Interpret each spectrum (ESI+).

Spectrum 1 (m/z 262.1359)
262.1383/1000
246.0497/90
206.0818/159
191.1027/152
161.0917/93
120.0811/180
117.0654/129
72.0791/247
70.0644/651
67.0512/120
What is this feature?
Low-mass fragments fit 120.0811 C8H10N+, 72.0791 C4H10N+, 70.0644 C4H8N+. Commonly read as 120.0811 (phenylalanine immonium), 70.0644 (proline immonium), though other structures fit. tR 90 s.

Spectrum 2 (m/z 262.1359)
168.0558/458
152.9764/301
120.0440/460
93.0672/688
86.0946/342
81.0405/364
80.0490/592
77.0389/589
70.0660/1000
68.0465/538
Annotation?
Low-mass fragments fit 86.0946 C5H12N+, 77.0389 C6H5+, 70.0660 C4H8N+. Commonly read as 86.0946 (leucine or isoleucine immonium), 70.0660 (proline immonium), though other structures fit. tR 90 s.

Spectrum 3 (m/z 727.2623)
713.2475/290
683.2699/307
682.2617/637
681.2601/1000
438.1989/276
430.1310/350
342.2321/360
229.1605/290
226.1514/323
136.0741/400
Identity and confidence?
Precursor loses CO2 to 683.2699, CH2O2 to 681.2601. tR 91 s.

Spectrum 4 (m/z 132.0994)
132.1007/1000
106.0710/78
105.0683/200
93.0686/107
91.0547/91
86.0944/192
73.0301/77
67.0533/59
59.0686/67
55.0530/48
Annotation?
Precursor loses CH2O2 to 86.0944. Low-mass fragments fit 55.0530 C4H7+. tR 91 s.

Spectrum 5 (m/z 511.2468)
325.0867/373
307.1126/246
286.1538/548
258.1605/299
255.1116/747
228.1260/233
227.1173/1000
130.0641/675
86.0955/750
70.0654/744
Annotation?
Low-mass fragments fit 86.0955 C5H12N+, 70.0654 C4H8N+. Commonly read as 86.0955 (leucine or isoleucine immonium), 70.0654 (proline immonium), though other structures fit. Ranked ion formulas (unconfirmed): C21H39N2O12+ (score 0.09, explains 93%). tR 96 s.

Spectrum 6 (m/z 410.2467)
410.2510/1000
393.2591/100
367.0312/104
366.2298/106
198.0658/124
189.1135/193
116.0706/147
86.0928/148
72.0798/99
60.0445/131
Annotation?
Low-mass fragments fit 116.0706 C5H10NO2+, 72.0798 C4H10N+, 60.0445 C2H6NO+. tR 97 s.

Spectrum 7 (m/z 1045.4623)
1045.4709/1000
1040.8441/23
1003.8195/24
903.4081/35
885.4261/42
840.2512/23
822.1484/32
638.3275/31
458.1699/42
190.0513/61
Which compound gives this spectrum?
Composition C46H77O26+; not identified further. Another ion of the same compound would help confirm this. tR 99 s.

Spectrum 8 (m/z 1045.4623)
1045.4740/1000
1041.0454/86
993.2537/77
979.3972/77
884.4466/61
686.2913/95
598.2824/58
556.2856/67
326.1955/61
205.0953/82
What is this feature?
Composition C46H77O26+; not identified further. Another ion of the same compound would help confirm this. tR 99 s.

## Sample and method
Organism or sample type: Antarctic bacteria
Acquired on: Agilent QTOF
Preparation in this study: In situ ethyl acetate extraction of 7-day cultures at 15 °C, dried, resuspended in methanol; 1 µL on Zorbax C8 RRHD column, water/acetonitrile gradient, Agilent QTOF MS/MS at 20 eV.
Treatment: untreated control
Medium: CGA
Project: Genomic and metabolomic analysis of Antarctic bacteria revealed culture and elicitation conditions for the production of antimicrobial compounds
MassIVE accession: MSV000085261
